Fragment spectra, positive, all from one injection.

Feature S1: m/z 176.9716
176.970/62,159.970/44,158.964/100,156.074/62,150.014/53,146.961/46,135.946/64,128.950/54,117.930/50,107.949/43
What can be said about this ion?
Tentative composition CH7O6P2+. Much of the strong signal is not assigned to this ion. RT 0.8 min.

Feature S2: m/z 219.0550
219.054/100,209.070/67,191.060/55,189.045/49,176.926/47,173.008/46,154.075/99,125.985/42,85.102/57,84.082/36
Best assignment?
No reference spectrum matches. No formula scored well. Mass differences fit CO to 191.060, CH2O to 189.045. By mass alone: 84.082 C5H10N+. RT 1.0 min.

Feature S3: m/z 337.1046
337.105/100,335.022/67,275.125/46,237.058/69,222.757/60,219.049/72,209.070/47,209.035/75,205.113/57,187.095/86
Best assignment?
Tentative composition C18H18NaO5+. This ion alone may not settle the call. Much of the strong signal is not assigned to this ion. RT 1.1 min.

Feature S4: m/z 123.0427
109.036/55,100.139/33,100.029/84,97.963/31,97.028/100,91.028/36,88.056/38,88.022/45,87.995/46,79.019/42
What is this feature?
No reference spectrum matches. No formula scored well. By mass alone: 79.019 C5H3O+. RT 1.1 min.

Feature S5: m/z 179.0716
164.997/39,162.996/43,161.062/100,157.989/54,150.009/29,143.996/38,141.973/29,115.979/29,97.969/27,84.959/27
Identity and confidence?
Tentative composition C10H11O3+. This scan alone may not settle the call. Much of the strong signal is not assigned to this ion. RT 1.2 min.

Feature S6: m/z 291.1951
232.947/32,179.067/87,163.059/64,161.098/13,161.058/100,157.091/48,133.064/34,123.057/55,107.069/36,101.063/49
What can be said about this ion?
Ion formula C18H27O3+; adduct and structure open. Much of the strong signal is not assigned to this ion. RT 1.8 min.

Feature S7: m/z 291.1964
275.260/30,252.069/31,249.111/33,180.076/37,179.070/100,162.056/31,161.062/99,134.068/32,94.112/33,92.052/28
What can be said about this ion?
[M+H]+ of C18H26O3; best candidate, uncertain: Octinoxate, CCCCC(CC)COC(=O)C=Cc1ccc(OC)cc1. Much of the strong signal is not assigned to this ion. RT 2.5 min.

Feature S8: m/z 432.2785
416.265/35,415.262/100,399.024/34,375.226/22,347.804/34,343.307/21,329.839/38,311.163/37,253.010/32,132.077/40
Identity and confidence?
Ion formula C18H42NO10+; adduct and structure open. This scan alone may not settle the call. Much of the strong signal is not assigned to this ion. RT 2.6 min.

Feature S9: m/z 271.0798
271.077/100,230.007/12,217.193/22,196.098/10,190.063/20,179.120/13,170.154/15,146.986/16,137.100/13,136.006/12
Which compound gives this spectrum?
Tentative composition C10H16NaO7+. This ion alone may not settle the call. RT 2.8 min.

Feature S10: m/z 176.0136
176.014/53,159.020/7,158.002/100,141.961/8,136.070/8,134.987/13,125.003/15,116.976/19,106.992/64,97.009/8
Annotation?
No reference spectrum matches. Tentative formulas, best first: C4H6N3O3S+, score 0.09. Mass differences fit H2O to 158.002. RT 3.1 min.

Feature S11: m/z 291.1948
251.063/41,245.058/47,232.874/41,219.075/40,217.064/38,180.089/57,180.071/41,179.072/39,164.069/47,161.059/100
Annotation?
Tentative composition C18H27O3+. Much of the strong signal is not assigned to this ion. RT 3.2 min.

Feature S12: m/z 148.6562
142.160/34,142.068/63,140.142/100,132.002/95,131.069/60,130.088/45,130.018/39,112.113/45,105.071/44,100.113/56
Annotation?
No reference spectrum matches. No formula scored well. RT 3.5 min.

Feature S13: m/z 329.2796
329.280/25 <C18H37N2O3+ precursor>,228.224/2,227.220/22,226.217/100 <C14H28NO+>,224.880/2,169.158/3,149.060/5 <C9H9O2+>
Which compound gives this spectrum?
Ion formula C18H37N2O3+; adduct and structure open. This scan alone may not settle the call. Estimated probability 0.97. RT 4.5 min.
Structure candidates, most likely first: 23% carboxymethyl-[2-(dodecanoylamino)ethyl]-dimethylazanium, CCCCCCCCCCCC(=O)NCC[N+](C)(C)CC(=O)[O-] as [M+H]+; 7% carboxymethyl-dimethyl-[3-(undecanoylamino)propyl]azanium, CCCCCCCCCCC(=O)NCCC[N+](C)(C)CC(=O)O as [M]+; 70% something else

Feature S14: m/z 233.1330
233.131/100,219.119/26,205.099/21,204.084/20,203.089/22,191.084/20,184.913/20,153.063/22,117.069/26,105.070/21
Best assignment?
Tentative composition C18H17+. This spectrum alone may not be enough to confirm it. Much of the strong signal is not assigned to this ion. RT 4.6 min.

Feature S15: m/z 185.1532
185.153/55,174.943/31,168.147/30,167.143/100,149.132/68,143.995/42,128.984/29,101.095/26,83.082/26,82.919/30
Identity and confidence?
Ion formula C11H21O2+; adduct and structure open. Much of the strong signal is not assigned to this ion. RT 4.7 min.

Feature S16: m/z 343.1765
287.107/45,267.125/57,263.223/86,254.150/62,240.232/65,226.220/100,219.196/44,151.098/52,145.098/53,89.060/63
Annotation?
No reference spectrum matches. No formula scored well. By mass alone: 89.060 C4H9O2+. RT 4.8 min.

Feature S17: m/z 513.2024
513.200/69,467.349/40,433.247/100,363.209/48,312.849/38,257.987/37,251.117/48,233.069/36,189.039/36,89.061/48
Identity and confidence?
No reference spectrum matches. No formula scored well. Mass differences fit SO3 to 433.247. By mass alone: 89.061 C4H9O2+. RT 5.0 min.

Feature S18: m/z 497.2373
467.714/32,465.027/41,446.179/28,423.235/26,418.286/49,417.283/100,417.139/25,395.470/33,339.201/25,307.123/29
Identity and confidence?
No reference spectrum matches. No formula scored well. Mass differences fit C2H2O3 to 423.235, SO3 to 417.283. RT 5.0 min.

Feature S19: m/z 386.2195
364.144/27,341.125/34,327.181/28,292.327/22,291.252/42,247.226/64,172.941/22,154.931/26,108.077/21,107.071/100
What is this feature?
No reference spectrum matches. No formula scored well. RT 5.1 min.

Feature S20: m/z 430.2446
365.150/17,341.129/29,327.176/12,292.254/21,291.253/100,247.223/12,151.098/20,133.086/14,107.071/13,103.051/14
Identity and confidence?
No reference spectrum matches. No formula scored well. By mass alone: 107.071 C4H11O3+. RT 5.1 min.

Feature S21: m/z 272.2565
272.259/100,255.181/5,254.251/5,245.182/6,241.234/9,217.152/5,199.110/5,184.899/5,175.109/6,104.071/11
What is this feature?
Tentative composition C16H34NO2+. This scan alone may not settle the call. RT 5.1 min.

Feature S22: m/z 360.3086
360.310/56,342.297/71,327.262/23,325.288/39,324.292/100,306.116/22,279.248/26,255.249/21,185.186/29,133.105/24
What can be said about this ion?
Tentative composition C20H42NO4+. This scan alone may not settle the call. RT 5.1 min.

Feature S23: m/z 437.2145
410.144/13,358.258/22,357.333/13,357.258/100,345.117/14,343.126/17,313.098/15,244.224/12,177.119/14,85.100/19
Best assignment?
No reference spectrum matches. No formula scored well. Mass differences fit SO3 to 357.258. By mass alone: 85.100 C6H13+. RT 5.4 min.

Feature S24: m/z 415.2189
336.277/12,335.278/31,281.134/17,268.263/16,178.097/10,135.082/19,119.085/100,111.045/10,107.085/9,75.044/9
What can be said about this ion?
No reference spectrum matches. No formula scored well. By mass alone: 111.045 C6H7O2+, 75.044 C3H7O2+. RT 5.4 min.

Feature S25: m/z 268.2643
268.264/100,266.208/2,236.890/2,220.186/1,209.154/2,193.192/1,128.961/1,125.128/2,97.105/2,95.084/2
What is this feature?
Tentative composition C17H34NO+. This ion alone may not settle the call. RT 5.5 min.

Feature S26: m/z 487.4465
267.210/16 <C20H27+>,266.214/29,265.124/15,246.223/15 <C17H28N+>,245.239/19,244.227/100 <C14H30NO2+>,242.928/18,227.200/19 <C14H27O2+>,183.176/15,122.001/24
What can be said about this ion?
Ion formula C28H59N2O4+; adduct and structure open. This scan alone may not settle the call. Estimated probability 0.90. RT 5.6 min.

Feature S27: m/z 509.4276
433.223/13,268.228/15 <C16H30NO2+>,267.213/27,266.209/100 <C14H29NNaO2+>,265.788/14,265.189/14,265.134/15,243.142/16,209.059/13,178.963/14
What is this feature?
Tentative composition C28H58N2NaO4+. This ion alone may not settle the call. Estimated probability 0.64. RT 5.6 min.

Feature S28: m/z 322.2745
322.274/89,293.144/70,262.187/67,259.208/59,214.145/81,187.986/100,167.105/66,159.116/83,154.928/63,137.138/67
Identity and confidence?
Tentative composition C20H36NO2+. Much of the strong signal is not assigned to this ion. RT 5.6 min.

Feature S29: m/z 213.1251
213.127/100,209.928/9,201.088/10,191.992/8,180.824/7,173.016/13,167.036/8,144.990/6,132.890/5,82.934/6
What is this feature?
Ion formula C13H18NaO+; adduct and structure open. This ion alone may not settle the call. RT 5.6 min.

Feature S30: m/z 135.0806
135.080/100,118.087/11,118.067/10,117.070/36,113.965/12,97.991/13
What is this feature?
Ion C9H11O+, likely [M+H]+ of C9H10O; structure open. RT 5.6 min.

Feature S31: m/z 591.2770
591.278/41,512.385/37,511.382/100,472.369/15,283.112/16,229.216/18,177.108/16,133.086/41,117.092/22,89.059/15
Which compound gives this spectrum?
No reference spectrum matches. No formula scored well. By mass alone: 117.092 C6H13O2+, 89.059 C4H9O2+. RT 5.6 min.

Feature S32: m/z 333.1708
294.245/7,257.173/16,254.220/57,253.276/10,253.214/100 <C14H30NaO2+>,253.143/8,195.122/10 <C8H19O5+>,166.043/8,94.085/9,89.057/10
Best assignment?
[M+Na]+ of C14H30O5S; a weak lead is C12-ae1s (tentative), CCCCCCCCCCCCOCCOS(=O)(=O)O or something close to it. This scan alone may not settle the call. Estimated probability 0.59. RT 5.6 min.
Structure candidates for C14H30O5S [M+Na]+, most likely first: 59% C12-ae1s (tentative), CCCCCCCCCCCCOCCOS(=O)(=O)O; 41% something else

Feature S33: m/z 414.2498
357.221/8,356.219/4,355.214/41 <C16H35O6S+>,276.263/8,275.258/44 <C16H35O3+>,188.026/8,187.027/40 <C4H11O6S+>,108.073/4,107.070/100 <C4H11O3+>,89.059/10 <C4H9O2+>
Which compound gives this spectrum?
Ion C18H40NO7S+, likely [M+NH4]+ of C18H36O7S; structure open. Estimated probability 0.86. RT 5.7 min.
Structure candidates for C18H36O7S [M+NH4]+, most likely first: 16% CCCCCCCCCCCCOCCOCCOS(=O)(=O)OC(C)=O (in silico); 84% something else

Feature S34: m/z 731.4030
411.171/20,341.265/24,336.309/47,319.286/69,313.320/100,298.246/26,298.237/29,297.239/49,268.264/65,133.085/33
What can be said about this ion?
Ion formula C32H68NaO12S2+; adduct and structure open. This scan alone may not settle the call. RT 5.8 min.

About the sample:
Species named by the depositors: Homo sapiens
Acquired on: maXis
Sample: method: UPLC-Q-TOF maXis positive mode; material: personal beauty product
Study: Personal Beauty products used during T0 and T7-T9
